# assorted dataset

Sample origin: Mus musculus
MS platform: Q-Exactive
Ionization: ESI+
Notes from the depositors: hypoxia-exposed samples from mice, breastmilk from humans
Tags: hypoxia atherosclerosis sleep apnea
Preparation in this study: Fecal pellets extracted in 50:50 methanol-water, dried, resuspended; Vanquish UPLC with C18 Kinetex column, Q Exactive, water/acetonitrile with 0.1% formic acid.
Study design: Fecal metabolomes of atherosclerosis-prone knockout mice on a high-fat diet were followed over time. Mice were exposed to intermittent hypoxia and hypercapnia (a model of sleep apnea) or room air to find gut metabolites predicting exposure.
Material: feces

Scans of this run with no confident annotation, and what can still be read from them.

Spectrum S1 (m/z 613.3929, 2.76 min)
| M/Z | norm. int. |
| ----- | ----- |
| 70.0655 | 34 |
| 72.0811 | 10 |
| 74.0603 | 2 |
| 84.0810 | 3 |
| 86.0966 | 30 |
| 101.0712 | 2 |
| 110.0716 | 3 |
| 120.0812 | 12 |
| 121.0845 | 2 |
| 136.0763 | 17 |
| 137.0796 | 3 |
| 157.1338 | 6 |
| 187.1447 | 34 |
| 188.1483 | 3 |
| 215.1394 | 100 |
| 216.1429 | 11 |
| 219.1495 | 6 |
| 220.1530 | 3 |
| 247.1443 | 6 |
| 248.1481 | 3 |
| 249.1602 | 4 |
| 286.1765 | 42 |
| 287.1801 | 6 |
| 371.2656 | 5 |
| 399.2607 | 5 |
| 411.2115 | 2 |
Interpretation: Tentatively CCC(C)C(NC(=O)C(N)C(C)O)C(=O)NC(CC(C)C)C(=O)NC(C)C(=O)N1CCCC1C(=O)NC(C(=O)O)C(C)C or a related isomer (C29H52N6O8, [M+H]+). (p = 0.52).
Peak assignments: 399.2607 = C19H35N4O5+ | 371.2656 = C18H35N4O4+ | 286.1765 = C13H24N3O4+ | 247.1443 = C14H19N2O2+ | 219.1495 = C13H19N2O+ | 215.1394 = C10H19N2O3+ | 187.1447 = C9H19N2O2+ | 157.1338 = C8H17N2O+ | 136.0763 = C8H10NO+ | 120.0812 = C8H10N+ | 86.0966 = C5H12N+ | 72.0811 = C4H10N+ | 70.0655 = C4H8N+

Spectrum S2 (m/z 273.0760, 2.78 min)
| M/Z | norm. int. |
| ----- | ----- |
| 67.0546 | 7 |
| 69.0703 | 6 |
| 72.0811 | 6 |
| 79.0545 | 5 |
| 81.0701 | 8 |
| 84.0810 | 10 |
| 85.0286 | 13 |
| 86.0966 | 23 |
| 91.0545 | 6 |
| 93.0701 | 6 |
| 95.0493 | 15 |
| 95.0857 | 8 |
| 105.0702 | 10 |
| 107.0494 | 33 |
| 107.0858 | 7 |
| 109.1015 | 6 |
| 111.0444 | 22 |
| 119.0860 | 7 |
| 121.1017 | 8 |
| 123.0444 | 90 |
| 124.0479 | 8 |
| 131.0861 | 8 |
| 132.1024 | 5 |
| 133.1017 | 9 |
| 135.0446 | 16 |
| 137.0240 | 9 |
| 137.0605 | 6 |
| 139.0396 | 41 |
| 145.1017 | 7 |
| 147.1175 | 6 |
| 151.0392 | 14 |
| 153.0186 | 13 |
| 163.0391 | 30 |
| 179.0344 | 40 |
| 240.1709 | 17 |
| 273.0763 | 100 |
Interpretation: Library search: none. No confident formula. Low-mass fragments fit 139.0396 C7H7O3+, 137.0605 C8H9O2+, 132.1024 C6H14NO2+, 131.0861 C10H11+, 123.0444 C7H7O2+, 119.0860 C9H11+, 111.0444 C6H7O2+, 107.0494 C7H7O+, 105.0702 C8H9+, 95.0493 C6H7O+, 93.0701 C7H9+, 91.0545 C7H7+, 86.0966 C5H12N+, 85.0286 C4H5O2+, 84.0810 C5H10N+, 79.0545 C6H7+, 72.0811 C4H10N+, 69.0703 C5H9+, 67.0546 C5H7+. Possible markers: 86.0966 (leucine or isoleucine immonium).

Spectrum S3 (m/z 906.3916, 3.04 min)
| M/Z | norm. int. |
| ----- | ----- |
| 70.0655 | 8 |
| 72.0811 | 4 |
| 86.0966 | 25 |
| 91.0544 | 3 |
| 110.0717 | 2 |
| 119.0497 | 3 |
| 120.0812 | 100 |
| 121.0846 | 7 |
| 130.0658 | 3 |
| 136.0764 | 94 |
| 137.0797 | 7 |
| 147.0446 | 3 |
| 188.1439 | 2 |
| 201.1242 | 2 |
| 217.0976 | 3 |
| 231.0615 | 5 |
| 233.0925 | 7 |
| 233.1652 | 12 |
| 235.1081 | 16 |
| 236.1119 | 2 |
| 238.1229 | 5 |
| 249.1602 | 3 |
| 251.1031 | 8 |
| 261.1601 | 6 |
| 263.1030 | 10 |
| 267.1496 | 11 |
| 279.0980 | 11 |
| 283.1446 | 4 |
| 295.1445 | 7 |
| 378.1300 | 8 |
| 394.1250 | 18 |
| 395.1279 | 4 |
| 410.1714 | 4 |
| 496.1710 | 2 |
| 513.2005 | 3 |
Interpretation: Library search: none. No confident formula. Low-mass fragments fit 136.0764 C8H10NO+, 120.0812 C8H10N+, 86.0966 C5H12N+, 70.0655 C4H8N+. Possible markers: 136.0764 (tyrosine immonium), 120.0812 (phenylalanine immonium), 86.0966 (leucine or isoleucine immonium).

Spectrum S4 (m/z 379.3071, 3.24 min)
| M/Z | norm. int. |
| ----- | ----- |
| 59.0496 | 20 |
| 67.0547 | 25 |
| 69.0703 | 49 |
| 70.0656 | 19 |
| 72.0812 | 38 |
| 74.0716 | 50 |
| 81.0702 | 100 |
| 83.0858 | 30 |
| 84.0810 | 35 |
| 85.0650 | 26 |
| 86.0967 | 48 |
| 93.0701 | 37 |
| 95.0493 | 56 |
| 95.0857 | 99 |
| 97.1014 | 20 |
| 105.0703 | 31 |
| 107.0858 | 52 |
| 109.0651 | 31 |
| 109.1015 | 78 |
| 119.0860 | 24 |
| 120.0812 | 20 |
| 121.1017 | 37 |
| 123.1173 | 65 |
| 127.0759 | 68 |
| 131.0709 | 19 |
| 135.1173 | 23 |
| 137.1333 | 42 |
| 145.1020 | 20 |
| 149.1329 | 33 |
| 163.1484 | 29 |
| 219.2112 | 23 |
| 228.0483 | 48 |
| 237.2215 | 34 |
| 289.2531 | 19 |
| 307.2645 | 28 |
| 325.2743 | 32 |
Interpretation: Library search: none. Ranked ion formulas (unconfirmed): C21H39N4O2+, score 0.37. Low-mass fragments fit 163.1484 C12H19+, 149.1329 C11H17+, 145.1020 C11H13+, 137.1333 C10H17+, 135.1173 C10H15+, 131.0709 C6H11O3+, 127.0759 C7H11O2+, 123.1173 C9H15+, 121.1017 C9H13+, 120.0812 C8H10N+, 119.0860 C9H11+, 109.1015 C8H13+, 109.0651 C7H9O+, 107.0858 C8H11+, 105.0703 C8H9+, 97.1014 C7H13+, 95.0857 C7H11+, 95.0493 C6H7O+, 93.0701 C7H9+, 86.0967 C5H12N+, 85.0650 C5H9O+, 84.0810 C5H10N+, 83.0858 C6H11+, 81.0702 C6H9+, 74.0716 C2H8N3+, 72.0812 C4H10N+, 70.0656 C4H8N+, 69.0703 C5H9+, 67.0547 C5H7+, 59.0496 C3H7O+. Possible markers: 120.0812 (phenylalanine immonium), 86.0967 (leucine or isoleucine immonium), 84.0810 (lysine or pipecolate immonium).

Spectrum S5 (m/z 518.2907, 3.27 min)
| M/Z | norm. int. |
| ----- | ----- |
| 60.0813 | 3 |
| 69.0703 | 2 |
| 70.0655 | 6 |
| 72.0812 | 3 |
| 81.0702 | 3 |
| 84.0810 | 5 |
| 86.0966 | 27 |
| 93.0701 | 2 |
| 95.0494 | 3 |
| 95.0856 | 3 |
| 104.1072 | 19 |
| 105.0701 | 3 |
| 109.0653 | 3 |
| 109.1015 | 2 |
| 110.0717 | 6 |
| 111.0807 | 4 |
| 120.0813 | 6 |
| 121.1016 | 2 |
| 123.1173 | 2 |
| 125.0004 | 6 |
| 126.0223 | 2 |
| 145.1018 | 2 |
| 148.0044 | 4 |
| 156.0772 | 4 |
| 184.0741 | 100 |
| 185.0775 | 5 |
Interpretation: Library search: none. No confident formula. Low-mass fragments fit 120.0813 C8H10N+, 110.0717 C5H8N3+, 104.1072 C5H14NO+, 86.0966 C5H12N+, 84.0810 C5H10N+, 70.0655 C4H8N+. Possible markers: 104.1072 (choline).

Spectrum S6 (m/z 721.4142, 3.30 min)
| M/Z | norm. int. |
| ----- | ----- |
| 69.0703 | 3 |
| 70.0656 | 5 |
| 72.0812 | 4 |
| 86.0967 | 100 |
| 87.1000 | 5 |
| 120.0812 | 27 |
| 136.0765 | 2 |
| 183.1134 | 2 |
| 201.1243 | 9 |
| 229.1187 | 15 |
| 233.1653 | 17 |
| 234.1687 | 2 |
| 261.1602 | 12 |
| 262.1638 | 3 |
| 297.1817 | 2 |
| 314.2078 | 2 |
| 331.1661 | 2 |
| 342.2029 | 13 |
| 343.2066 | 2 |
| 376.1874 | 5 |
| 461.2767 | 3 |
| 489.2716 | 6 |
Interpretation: Ion formula probably C35H57N6O10+. (p = 0.64).
Peak assignments: 376.1874 = C19H26N3O5+ | 342.2029 = C16H28N3O5+ | 261.1602 = C15H21N2O2+ | 233.1653 = C14H21N2O+ | 229.1187 = C10H17N2O4+ | 201.1243 = C9H17N2O3+ | 120.0812 = C8H10N+ | 86.0967 = C5H12N+ | 72.0812 = C4H10N+ | 70.0656 = C4H8N+

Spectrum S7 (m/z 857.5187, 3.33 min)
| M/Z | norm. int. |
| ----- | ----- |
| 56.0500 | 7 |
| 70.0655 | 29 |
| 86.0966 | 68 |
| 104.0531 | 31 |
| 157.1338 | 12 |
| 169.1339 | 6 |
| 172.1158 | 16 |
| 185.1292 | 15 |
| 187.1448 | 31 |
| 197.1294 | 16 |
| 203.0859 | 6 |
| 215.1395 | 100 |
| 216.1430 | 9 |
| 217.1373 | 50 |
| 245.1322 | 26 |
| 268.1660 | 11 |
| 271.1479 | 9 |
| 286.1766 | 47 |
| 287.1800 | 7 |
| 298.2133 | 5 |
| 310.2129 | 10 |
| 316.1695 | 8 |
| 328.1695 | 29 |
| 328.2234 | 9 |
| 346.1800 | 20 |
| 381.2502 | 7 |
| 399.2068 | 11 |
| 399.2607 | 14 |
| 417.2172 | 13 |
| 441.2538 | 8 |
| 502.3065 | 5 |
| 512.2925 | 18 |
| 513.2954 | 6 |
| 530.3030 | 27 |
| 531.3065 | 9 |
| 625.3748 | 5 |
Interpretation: Ion formula probably C40H73N8O10S+. (p = 0.58).
Peak assignments: 328.2234 = C16H30N3O4+ | 310.2129 = C16H28N3O3+ | 298.2133 = C15H28N3O3+ | 286.1766 = C13H24N3O4+ | 268.1660 = C13H22N3O3+ | 217.1373 = C10H21N2OS+ | 215.1395 = C10H19N2O3+ | 187.1448 = C9H19N2O2+ | 185.1292 = C9H17N2O2+ | 172.1158 = C9H18NS+ | 169.1339 = C9H17N2O+ | 157.1338 = C8H17N2O+ | 104.0531 = C4H10NS+ | 86.0966 = C5H12N+ | 70.0655 = C4H8N+ | 56.0500 = C3H6N+

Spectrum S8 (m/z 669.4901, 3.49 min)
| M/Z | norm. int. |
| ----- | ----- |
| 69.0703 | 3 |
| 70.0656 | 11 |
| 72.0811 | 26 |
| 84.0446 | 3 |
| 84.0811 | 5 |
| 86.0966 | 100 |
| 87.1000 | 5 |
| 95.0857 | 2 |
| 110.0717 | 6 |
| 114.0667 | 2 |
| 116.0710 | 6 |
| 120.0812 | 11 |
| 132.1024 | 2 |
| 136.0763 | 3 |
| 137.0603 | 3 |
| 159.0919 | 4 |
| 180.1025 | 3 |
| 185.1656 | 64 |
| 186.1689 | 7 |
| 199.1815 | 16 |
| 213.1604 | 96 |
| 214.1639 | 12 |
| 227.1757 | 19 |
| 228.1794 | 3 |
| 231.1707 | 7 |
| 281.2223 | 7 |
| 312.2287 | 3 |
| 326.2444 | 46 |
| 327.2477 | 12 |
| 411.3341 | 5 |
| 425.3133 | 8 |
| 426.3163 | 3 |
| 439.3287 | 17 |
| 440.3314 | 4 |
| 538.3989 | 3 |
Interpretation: Tentatively CCC(C)C(NC(=O)C(CC(C)C)NC(=O)C(NC(=O)C(NC(=O)C(N)CC(C)C)C(C)C)C(C)C)C(=O)NC(CC(C)C)C(=O)O or a related isomer (C34H64N6O7, [M+H]+). (p = 0.52).
Peak assignments: 439.3287 = C23H43N4O4+ | 425.3133 = C22H41N4O4+ | 411.3341 = C22H43N4O3+ | 326.2444 = C17H32N3O3+ | 281.2223 = C16H29N2O2+ | 231.1707 = C11H23N2O3+ | 227.1757 = C12H23N2O2+ | 213.1604 = C11H21N2O2+ | 199.1815 = C11H23N2O+ | 185.1656 = C10H21N2O+ | 159.0919 = C10H11N2+ | 120.0812 = C8H10N+ | 116.0710 = C5H10NO2+ | 110.0717 = C5H8N3+ | 86.0966 = C5H12N+ | 84.0811 = C5H10N+ | 72.0811 = C4H10N+ | 70.0656 = C4H8N+
